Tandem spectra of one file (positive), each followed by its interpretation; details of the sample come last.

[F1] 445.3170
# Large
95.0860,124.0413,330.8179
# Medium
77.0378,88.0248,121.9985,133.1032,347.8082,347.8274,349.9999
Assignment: Small ions: 95.0860 C7H11+. No confident formula. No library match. It comes off at 4.6 min.

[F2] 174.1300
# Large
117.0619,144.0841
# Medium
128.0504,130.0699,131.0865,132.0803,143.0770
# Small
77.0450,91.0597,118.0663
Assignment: Ion formula probably C12H16N+. This scan alone may not settle the call. Some main peaks are unassigned, so the spectrum may be mixed. It comes off at 6.7 min.

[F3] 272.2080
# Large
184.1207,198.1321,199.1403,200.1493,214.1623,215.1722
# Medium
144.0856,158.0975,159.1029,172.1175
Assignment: No confident formula. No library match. It comes off at 4.3 min.

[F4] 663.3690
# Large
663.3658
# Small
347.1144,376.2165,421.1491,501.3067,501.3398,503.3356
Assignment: Tentative formulas, best first: C34H57NaO9P+ (100% of fragment height). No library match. It comes off at 3.2 min.

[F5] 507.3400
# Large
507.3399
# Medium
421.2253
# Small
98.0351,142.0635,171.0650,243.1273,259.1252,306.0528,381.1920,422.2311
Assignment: Small ions: 98.0351 C3H4N3O+. No confident formula. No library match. It comes off at 6.8 min.

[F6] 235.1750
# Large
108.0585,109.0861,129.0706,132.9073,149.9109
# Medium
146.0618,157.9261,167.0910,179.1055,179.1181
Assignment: No confident formula. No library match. It comes off at 2.8 min.

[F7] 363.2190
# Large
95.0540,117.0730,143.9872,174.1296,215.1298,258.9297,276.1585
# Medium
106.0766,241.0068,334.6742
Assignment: Small ions: 174.1296 C12H16N+. No confident formula. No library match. It comes off at 3.1 min.

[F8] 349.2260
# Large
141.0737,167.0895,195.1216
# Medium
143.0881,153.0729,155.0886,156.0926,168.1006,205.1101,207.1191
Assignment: No confident formula. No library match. It comes off at 2.3 min.

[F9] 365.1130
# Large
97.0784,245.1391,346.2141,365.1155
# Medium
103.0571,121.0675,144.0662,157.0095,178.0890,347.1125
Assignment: Small ions: 144.0662 C6H10NO3+. No confident formula. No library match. It comes off at 0.8 min.

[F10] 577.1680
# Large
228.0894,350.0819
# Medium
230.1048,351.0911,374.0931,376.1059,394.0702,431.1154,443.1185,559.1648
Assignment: Tentative formulas, best first: C30H29N2O8S+ (91% of fragment height). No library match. It comes off at 3.5 min.

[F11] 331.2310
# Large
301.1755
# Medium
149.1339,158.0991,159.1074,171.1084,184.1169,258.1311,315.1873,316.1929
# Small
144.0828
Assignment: No confident formula. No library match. It comes off at 7.0 min.

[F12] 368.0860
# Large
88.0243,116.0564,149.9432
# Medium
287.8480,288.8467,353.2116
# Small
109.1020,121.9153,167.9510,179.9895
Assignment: Ion formula probably C16H19ClN3O3S+. Some main peaks are unassigned, so the spectrum may be mixed. It comes off at 5.2 min.

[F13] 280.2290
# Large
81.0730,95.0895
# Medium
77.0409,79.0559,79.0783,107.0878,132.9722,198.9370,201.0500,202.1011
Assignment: Ion formula probably C17H30NO2+. Some main peaks are unassigned, so the spectrum may be mixed. It comes off at 5.2 min.

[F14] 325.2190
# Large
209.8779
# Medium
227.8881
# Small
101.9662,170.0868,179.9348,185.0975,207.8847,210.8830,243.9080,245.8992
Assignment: Ion formula probably C22H29O2+. Possibly formed in the source. Some main peaks are unassigned, so the spectrum may be mixed. It comes off at 6.9 min.

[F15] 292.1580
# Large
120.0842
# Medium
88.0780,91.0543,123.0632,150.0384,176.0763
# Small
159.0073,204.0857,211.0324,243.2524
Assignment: Small ions: 91.0543 C7H7+. Often a marker: 91.0543 (benzyl or tropylium); isomers are possible. No confident formula. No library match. It comes off at 1.2 min.

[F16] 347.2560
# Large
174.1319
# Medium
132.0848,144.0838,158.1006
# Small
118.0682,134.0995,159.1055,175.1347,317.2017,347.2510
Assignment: The ion at 174.1319 would be the monomer if this is a proton-bound dimer. Tentative formulas, best first: C21H35N2S+ (46% of fragment height). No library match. It comes off at 2.9 min.

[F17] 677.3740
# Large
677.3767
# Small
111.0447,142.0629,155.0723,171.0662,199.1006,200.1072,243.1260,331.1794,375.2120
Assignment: Small ions: 111.0447 C6H7O2+. No confident formula. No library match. It comes off at 6.0 min.

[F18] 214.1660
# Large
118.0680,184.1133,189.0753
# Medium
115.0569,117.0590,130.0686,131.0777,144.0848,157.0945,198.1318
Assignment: No confident formula. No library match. It comes off at 5.8 min.

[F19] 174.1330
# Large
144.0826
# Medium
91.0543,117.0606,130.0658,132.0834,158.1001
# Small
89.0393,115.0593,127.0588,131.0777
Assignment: Mass differences fit C3H9N to 115.0593. No confident formula. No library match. It comes off at 2.8 min.

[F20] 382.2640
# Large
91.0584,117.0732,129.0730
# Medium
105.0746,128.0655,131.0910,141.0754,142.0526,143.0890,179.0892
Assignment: No confident formula. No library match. It comes off at 2.3 min.

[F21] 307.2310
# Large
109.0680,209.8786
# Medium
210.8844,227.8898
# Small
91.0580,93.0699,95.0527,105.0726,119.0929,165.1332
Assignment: Small ions: 93.0699 C7H9+. No confident formula. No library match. It comes off at 5.0 min.

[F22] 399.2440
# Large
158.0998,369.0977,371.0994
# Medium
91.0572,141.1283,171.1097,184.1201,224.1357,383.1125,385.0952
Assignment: Small ions: 141.1283 C9H17O+. No confident formula. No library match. It comes off at 1.3 min.

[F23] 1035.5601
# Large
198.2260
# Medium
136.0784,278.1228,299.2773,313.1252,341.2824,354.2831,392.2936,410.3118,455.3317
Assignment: No confident formula. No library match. It comes off at 1.5 min.

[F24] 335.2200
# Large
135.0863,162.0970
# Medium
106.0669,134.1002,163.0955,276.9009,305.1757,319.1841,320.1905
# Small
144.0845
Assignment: No confident formula. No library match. It comes off at 4.1 min.

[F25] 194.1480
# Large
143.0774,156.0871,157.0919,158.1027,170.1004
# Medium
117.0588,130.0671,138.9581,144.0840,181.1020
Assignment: No confident formula. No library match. It comes off at 3.1 min.

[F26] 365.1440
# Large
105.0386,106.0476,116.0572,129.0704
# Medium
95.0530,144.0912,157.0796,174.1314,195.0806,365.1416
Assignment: Small ions: 129.0704 C10H9+. No confident formula. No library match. It comes off at 6.0 min.

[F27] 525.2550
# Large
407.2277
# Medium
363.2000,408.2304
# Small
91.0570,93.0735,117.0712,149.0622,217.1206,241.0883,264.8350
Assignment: Mass differences fit C6H10O5 to 363.2000. Small ions: 117.0712 C9H9+. No confident formula. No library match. It comes off at 2.5 min.

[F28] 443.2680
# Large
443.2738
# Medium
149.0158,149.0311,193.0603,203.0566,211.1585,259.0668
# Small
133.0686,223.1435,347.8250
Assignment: No confident formula. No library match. It comes off at 1.5 min.

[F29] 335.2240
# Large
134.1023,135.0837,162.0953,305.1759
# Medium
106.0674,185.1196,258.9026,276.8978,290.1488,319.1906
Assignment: Ion formula probably C20H31O4+. Some main peaks are unassigned, so the spectrum may be mixed. It comes off at 4.1 min.

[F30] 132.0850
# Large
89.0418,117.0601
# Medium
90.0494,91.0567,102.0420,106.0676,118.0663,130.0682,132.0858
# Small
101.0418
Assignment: Mass differences fit CH5N to 101.0418. No confident formula. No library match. It comes off at 5.8 min.

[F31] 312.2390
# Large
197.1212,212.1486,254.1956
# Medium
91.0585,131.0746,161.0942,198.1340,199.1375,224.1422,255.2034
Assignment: No confident formula. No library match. It comes off at 6.4 min.

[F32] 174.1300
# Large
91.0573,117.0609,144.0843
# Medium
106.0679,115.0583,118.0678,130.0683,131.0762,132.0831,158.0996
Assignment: Mass differences fit C3H6 to 132.0831, C4H8 to 118.0678, C5H8 to 106.0679. No confident formula. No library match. It comes off at 6.0 min.

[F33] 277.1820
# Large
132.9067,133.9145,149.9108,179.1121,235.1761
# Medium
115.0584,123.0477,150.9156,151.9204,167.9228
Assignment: Ion formula C17H25O3+; adduct and structure open. This scan alone may not settle the call. Some main peaks are unassigned, so the spectrum may be mixed. It comes off at 2.8 min.

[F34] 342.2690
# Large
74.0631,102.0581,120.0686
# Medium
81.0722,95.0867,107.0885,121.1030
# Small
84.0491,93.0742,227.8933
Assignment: Small ions: 95.0867 C7H11+. No confident formula. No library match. It comes off at 2.4 min.

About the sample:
Organism or sample type: Bacillus velezensis
MS platform: Xevo G2 Q-Tof
Preparation in this study: Extracts from agar cultures analysed by LC-MS on a Xevo G2 Q-Tof, centroid data; three injections per sample.
Study design: Bacillus velezensis was grown alone and in co-culture with the pathogens Burkholderia glumae, Gaeumannomyces graminis and Rhizoctonia solani on LB or PDA. Extracts from monocultures, co-culture zones and interaction zones were compared with medium blanks to study metabolites produced during antagonism.
Treatment: monoculture (no co-culture partner)
Medium: PDA
Title: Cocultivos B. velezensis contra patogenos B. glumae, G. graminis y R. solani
